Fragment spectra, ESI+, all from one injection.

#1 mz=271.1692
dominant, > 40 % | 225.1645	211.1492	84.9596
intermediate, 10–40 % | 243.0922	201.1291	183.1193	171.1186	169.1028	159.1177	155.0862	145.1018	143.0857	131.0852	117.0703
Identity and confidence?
Neutral losses: CH2O2 to 225.1645, C2H4O2 to 211.1492. By mass alone: 155.0862 C12H11+, 145.1018 C11H13+, 143.0857 C11H11+, 131.0852 C10H11+, 117.0703 C9H9+. Formula: undetermined. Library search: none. The spectrum may be mixed. Elutes at 10.9 min. Energy setting: 32.

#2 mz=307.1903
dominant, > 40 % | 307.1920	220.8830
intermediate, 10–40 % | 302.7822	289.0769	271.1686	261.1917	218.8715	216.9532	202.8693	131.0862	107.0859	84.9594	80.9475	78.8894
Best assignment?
Ion formula C18H27O4+; adduct and structure open. This scan alone may not settle the call. Much of the strong signal is not assigned to this ion. Elutes at 10.9 min. Energy setting: 32.

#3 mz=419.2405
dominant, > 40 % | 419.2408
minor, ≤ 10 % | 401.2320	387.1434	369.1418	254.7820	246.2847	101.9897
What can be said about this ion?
Best ion formula, uncertain: C22H36NaO6+. This scan alone may not settle the call. Elutes at 10.9 min. Energy setting: 32.

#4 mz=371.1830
dominant, > 40 % | 371.1857 [precursor]
minor, ≤ 10 % | 353.1754 [C22H25O4+]	322.9540	304.9471	218.8641	95.0842
What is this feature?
Best ion formula, uncertain: C22H27O5+. (p = 0.60). Elutes at 10.8 min. Energy setting: 32.
Structure candidates for C22H26O5 [M+H]+, most likely first: Calanolide A, CCCc1cc(=O)oc2c3c(c4c(c12)OC(C)(C)C=C4)OC(C)C(C)C3O: 10%; other: 90%

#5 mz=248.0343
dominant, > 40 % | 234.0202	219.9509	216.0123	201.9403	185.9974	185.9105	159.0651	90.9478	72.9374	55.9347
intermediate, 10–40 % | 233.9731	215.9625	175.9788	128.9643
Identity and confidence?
Reads as inorganic or metal-containing ion. (p = 0.80). Elutes at 10.9 min. Energy setting: 32.

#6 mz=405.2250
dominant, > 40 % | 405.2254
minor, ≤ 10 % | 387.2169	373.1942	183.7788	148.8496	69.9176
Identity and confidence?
Best ion formula, uncertain: C21H34NaO6+. This scan alone may not settle the call. Elutes at 10.9 min. Energy setting: 32.

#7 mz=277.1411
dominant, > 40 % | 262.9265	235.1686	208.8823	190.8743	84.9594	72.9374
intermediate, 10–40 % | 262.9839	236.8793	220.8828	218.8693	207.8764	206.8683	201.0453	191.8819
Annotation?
Reads as inorganic or metal-containing ion. (p = 0.80). Elutes at 10.9 min. Energy setting: 32.

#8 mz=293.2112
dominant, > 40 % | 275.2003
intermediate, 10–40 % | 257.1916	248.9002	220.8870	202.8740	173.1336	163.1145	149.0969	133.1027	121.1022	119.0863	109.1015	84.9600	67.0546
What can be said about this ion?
Neutral losses: H2O to 275.2003. By mass alone: 109.1015 C8H13+, 67.0546 C5H7+. Formula: undetermined. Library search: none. Elutes at 10.8 min. Energy setting: 32.

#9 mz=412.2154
dominant, > 40 % | 412.2169 [precursor]	273.1873	187.1525 [C11H23S+]	148.0432 [C5H10NO2S+]	101.9968	100.1113 [C6H14N+]
Identity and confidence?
Likely formula C21H33NO5S ([M+H]+, ion C21H34NO5S+). This scan alone may not settle the call. (p = 0.71). Elutes at 10.9 min. Energy setting: 32.

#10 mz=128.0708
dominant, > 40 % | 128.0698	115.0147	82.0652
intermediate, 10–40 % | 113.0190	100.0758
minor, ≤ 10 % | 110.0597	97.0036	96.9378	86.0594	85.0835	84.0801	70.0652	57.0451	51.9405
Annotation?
Ion formula C6H10NO2+; adduct and structure open. Elutes at 10.9 min. Energy setting: 32.

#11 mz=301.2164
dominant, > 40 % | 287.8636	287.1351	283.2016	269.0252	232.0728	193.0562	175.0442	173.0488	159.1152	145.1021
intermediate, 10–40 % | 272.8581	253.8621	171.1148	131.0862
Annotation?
By mass alone: 131.0862 C10H11+. Formula: undetermined. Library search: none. The spectrum may be mixed. Elutes at 10.9 min. Energy setting: 32.

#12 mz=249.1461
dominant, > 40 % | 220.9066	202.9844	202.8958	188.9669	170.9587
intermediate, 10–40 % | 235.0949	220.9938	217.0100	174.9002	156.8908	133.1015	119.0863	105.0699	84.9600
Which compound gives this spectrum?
Reads as inorganic or metal-containing ion. (p = 0.80) The spectrum may be mixed. Elutes at 10.9 min. Energy setting: 32.

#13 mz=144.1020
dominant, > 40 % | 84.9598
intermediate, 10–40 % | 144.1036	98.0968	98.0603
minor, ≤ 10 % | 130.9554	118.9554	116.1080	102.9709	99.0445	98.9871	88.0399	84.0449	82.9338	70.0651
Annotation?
Ion formula C7H14NO2+; adduct and structure open. Much of the strong signal is not assigned to this ion. Elutes at 10.9 min. Energy setting: 32.

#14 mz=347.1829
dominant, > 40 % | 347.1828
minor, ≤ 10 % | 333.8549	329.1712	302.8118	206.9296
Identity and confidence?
Best ion formula, uncertain: C18H28NaO5+. This scan alone may not settle the call. Elutes at 10.9 min. Energy setting: 32.

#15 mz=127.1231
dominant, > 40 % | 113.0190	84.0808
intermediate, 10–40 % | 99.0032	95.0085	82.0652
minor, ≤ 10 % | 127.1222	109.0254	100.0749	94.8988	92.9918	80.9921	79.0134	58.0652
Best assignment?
Best ion formula, uncertain: C7H15N2+. This spectrum alone may not be enough to confirm it. Much of the strong signal is not assigned to this ion. The spectrum may be mixed. Elutes at 10.9 min. Energy setting: 32.

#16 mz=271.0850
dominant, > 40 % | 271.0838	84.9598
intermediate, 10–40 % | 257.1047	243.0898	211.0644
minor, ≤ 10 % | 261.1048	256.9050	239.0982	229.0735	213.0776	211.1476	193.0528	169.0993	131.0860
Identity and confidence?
Reads as calcium adduct ion (CaC11H19O5+). (p = 0.52) The spectrum may be mixed. Elutes at 10.9 min. Energy setting: 32.

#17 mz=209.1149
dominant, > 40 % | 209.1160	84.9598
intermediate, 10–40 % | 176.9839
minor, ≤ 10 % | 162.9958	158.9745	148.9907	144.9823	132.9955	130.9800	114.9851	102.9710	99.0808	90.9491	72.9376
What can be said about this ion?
Ion formula C10H18NaO3+; adduct and structure open. Another ion of the same compound would help confirm this. Elutes at 10.9 min. Energy setting: 32.

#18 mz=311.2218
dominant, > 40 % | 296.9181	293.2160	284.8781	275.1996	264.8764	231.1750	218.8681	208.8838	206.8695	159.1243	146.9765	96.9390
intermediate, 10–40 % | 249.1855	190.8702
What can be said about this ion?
Best ion formula, uncertain: C18H31O4+. Much of the strong signal is not assigned to this ion. Elutes at 10.8 min. Energy setting: 32.

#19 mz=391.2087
dominant, > 40 % | 391.2075 [precursor]
intermediate, 10–40 % | 149.0235 [C8H5O3+]
minor, ≤ 10 % | 373.1794	355.1640	216.2356	177.0883 [C9H14NaO2+]	167.0331 [C8H7O4+]	71.0856 [C5H11+]	57.0696 [C4H9+]
Which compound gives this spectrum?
Best ion formula, uncertain: C20H32NaO6+. This scan alone may not settle the call. (p = 0.89). Elutes at 10.9 min. Energy setting: 32.

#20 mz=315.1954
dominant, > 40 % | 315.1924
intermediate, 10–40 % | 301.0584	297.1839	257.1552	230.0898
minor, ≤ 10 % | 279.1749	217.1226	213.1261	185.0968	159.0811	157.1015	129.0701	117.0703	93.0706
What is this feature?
Neutral losses: 2 H2O to 279.1749. By mass alone: 157.1015 C12H13+, 129.0701 C10H9+, 117.0703 C9H9+. Formula: undetermined. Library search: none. Elutes at 10.8 min. Energy setting: 32.

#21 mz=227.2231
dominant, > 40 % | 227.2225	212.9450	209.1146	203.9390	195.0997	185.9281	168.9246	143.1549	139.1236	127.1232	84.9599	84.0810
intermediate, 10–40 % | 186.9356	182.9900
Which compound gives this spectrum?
Best ion formula, uncertain: C12H27N4+. Much of the strong signal is not assigned to this ion. The spectrum may be mixed. Elutes at 10.9 min. Energy setting: 32.

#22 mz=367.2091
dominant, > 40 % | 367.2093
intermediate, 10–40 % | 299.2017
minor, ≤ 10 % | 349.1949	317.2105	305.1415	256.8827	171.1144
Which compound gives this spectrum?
Best ion formula, uncertain: C18H32NaO6+. This scan alone may not settle the call. Elutes at 10.9 min. Energy setting: 32.

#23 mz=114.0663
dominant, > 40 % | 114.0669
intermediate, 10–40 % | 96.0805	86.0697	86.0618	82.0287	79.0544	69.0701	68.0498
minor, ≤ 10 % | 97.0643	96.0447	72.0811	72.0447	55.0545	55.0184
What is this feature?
Ion formula C4H8N3O+; adduct and structure open. The spectrum may be mixed. Elutes at 10.9 min. Energy setting: 32.

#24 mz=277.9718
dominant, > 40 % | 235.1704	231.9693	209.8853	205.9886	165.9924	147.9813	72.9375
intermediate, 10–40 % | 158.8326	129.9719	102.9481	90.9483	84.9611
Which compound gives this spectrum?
Reads as inorganic or metal-containing ion. (p = 0.80). Elutes at 10.9 min. Energy setting: 32.

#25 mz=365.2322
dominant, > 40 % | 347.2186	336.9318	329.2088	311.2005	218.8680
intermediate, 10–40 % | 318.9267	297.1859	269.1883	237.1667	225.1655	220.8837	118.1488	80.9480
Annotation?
Ion formula C21H33O5+; adduct and structure open. This scan alone may not settle the call. Elutes at 10.9 min. Energy setting: 32.

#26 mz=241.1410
dominant, > 40 % | 241.1414 [precursor]	209.1150 [C10H18NaO3+]
minor, ≤ 10 % | 183.9133
What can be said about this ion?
Best ion formula, uncertain: C11H22NaO4+. This scan alone may not settle the call. (p = 0.79). Elutes at 10.9 min. Energy setting: 32.

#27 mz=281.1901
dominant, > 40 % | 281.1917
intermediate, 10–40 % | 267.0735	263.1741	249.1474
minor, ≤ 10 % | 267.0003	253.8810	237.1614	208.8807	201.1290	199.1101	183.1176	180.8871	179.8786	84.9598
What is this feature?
Ion formula C20H25O+; adduct and structure open. This scan alone may not settle the call. The spectrum may be mixed. Elutes at 10.9 min. Energy setting: 32.

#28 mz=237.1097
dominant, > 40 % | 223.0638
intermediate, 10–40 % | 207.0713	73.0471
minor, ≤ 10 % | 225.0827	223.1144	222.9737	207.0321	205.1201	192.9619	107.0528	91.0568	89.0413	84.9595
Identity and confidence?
Reads as siloxane background ion. (p = 0.95) The spectrum may be mixed. Elutes at 10.9 min. Energy setting: 32.

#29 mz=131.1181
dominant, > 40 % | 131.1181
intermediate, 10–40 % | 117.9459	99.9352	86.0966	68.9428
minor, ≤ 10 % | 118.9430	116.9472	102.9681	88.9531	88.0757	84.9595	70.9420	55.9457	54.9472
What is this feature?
Reads as inorganic or metal-containing ion. (p = 0.80) The spectrum may be mixed. Elutes at 10.9 min. Energy setting: 32.

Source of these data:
Organism: Homo sapiens
Mass spectrometer: Thermo Q Exactive HF-X Orbitrap
Material: seminal plasma
Birth outcome: Live birth
Clinical group: low semen quality
This injection: chromatography: Reversed phase; Acquity UPLC HSS T3 C18 (100 x 2.1mm, 1.8um); seminal quality: LSQ
Dataset: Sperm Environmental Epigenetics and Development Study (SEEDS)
